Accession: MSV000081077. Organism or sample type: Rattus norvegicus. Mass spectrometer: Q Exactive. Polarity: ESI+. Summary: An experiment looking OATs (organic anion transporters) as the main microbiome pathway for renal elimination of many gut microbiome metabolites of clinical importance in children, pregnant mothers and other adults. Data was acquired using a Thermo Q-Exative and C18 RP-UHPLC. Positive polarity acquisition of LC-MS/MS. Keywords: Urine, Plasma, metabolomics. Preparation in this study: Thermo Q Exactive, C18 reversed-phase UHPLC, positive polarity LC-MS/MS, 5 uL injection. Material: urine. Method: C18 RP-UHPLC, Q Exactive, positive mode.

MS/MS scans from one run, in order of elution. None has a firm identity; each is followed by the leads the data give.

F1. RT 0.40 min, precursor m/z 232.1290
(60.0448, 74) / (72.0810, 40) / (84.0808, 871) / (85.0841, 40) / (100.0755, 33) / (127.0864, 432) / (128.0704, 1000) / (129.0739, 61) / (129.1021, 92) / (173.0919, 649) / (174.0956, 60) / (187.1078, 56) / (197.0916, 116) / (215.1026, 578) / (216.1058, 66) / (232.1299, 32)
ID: [M+H]+ of C9H17N3O4; best candidate, uncertain: N-acetylhomocitrulline, CC(=O)NC(CCCCNC(N)=O)C(=O)O. Likely class: Carboxylic acids and derivatives.
Peak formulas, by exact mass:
232.1299 C9H18N3O4+ (precursor)
215.1026 C9H15N2O4+
197.0916 C9H13N2O3+
187.1078 C8H15N2O3+
173.0919 C7H13N2O3+
129.1021 C6H13N2O+
128.0704 C6H10NO2+
127.0864 C6H11N2O+
84.0808 C5H10N+
72.0810 C4H10N+
60.0448 C2H6NO+
Chance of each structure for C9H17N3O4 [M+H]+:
N-acetylhomocitrulline, CC(=O)NC(CCCCNC(N)=O)C(=O)O 0.58
6-acetamido-2-(carbamoylamino)hexanoic acid, CC(=O)NCCCCC(NC(N)=O)C(=O)O 0.04
something else 0.38

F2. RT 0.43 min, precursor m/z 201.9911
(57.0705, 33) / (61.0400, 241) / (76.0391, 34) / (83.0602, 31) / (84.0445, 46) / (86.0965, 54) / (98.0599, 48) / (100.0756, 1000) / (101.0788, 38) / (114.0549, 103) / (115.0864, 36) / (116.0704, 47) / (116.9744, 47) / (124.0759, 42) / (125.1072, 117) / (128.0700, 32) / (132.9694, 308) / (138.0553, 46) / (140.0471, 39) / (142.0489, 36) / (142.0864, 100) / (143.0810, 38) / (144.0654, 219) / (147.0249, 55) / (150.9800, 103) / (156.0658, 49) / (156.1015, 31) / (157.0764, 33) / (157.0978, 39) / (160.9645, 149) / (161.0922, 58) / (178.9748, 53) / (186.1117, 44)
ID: Reads as inorganic or metal-containing ion. This scan alone may not settle the call.

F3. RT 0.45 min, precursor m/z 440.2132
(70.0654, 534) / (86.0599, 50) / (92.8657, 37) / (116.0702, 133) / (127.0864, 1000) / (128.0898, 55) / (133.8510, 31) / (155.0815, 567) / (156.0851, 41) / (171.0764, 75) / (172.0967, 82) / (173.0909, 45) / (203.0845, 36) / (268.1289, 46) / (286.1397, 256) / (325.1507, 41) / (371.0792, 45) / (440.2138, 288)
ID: Tentatively NCC(=O)N1CCCC1C(=O)N1CC(O)CC1C(=O)NCC(=O)N1CCCC1C(=O)O or a related isomer (C19H29N5O7, [M+H]+).
Peak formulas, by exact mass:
440.2138 C19H30N5O7+ (precursor)
325.1507 C14H21N4O5+
286.1397 C12H20N3O5+
268.1289 C12H18N3O4+
172.0967 C8H14NO3+
171.0764 C7H11N2O3+
155.0815 C7H11N2O2+
127.0864 C6H11N2O+
116.0702 C5H10NO2+
86.0599 C4H8NO+
70.0654 C4H8N+
Chance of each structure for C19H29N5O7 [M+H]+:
NCC(=O)N1CCCC1C(=O)N1CC(O)CC1C(=O)NCC(=O)N1CCCC1C(=O)O 0.69
something else 0.31

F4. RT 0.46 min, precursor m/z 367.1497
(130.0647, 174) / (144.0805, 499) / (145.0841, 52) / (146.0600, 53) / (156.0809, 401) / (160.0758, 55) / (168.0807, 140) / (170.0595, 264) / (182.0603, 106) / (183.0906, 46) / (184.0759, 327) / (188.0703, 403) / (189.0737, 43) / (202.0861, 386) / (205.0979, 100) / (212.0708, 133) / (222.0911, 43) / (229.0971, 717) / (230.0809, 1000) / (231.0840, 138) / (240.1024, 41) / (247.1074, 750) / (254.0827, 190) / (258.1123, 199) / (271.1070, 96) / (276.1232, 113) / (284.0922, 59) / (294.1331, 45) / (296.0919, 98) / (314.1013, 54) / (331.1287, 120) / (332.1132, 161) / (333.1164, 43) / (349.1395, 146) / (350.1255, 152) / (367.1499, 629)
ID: Candidate ion formulas, none certain: C17H23N2O7+ (85% of fragment height). If right, neutral C17H22N2O7, [M+H]+. If C17H23N2O7+: main product ions: 349.1395 C17H21N2O6+, 332.1132 C17H18NO6+, 331.1287 C17H19N2O5+, 314.1013 C17H16NO5+, 296.0919 C17H14NO4+, 294.1331 C15H20NO5+, 284.0922 C16H14NO4+, 276.1232 C15H18NO4+, 271.1070 C15H15N2O3+, 258.1123 C15H16NO3+, 247.1074 C13H15N2O3+, 240.1024 C15H14NO2+, 230.0809 C13H12NO3+, 229.0971 C13H13N2O2+, 222.0911 C15H12NO+, 205.0979 C11H13N2O2+, 202.0861 C12H12NO2+, 188.0703 C11H10NO2+, 184.0759 C12H10NO+, 183.0906 C12H11N2+, 182.0603 C12H8NO+, 170.0595 C11H8NO+, 168.0807 C12H10N+, 160.0758 C10H10NO+, 156.0809 C11H10N+, 146.0600 C9H8NO+, 144.0805 C10H10N+, 130.0647 C9H8N+. Neutral losses: H2O to 349.1395, H2O + NH3 to 332.1132, 2 H2O to 331.1287, C6H10O5 to 205.0979.

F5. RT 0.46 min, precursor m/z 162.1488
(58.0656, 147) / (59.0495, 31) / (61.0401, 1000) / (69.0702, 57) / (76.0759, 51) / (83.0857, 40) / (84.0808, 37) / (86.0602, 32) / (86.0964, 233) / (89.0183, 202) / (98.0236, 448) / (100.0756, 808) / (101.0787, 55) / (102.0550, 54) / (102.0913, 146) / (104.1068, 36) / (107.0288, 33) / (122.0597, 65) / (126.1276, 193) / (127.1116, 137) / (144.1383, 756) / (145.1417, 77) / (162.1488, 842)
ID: Best ion formula, uncertain: C8H20NO2+.
Peak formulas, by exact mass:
162.1488 C8H20NO2+ (precursor)
144.1383 C8H18NO+
127.1116 C8H15O+
126.1276 C8H16N+
102.0913 C5H12NO+
100.0756 C5H10NO+
86.0964 C5H12N+
76.0759 C3H10NO+
69.0702 C5H9+
58.0656 C3H8N+

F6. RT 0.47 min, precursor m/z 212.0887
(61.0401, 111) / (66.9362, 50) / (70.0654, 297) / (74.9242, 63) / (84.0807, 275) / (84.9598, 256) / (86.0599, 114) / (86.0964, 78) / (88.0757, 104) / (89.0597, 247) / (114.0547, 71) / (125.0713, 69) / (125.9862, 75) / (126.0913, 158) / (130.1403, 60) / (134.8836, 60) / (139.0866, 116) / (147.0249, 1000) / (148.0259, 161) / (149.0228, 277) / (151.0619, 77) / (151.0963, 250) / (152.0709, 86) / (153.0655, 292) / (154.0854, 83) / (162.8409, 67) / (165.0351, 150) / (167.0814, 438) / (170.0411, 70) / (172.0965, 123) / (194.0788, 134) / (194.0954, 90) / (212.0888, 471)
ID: Composition C8H15NNaO4+; not identified further. Another ion of the same compound would help confirm this.

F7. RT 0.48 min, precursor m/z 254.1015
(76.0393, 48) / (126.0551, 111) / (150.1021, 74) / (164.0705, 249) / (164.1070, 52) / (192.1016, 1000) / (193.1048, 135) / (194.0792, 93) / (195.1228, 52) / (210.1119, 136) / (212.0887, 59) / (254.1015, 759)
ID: Candidate ion formulas, none certain: C12H16NO5+ (60% of fragment height). Neutral losses: CO2 to 210.1119. Low-mass fragments fit 164.1070 C10H14NO+, 150.1021 C8H12N3+, 126.0551 C6H8NO2+.

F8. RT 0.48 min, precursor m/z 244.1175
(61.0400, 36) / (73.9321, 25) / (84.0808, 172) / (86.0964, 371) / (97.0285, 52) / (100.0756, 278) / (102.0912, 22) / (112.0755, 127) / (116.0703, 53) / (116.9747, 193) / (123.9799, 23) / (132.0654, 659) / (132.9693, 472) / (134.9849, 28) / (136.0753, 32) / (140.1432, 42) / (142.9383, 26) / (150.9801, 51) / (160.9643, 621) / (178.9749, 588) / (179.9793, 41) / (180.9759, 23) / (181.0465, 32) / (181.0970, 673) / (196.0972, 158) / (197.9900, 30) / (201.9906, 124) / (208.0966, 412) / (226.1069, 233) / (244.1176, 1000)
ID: Composition C11H18NO5+; not identified further. Another ion of the same compound would help confirm this.
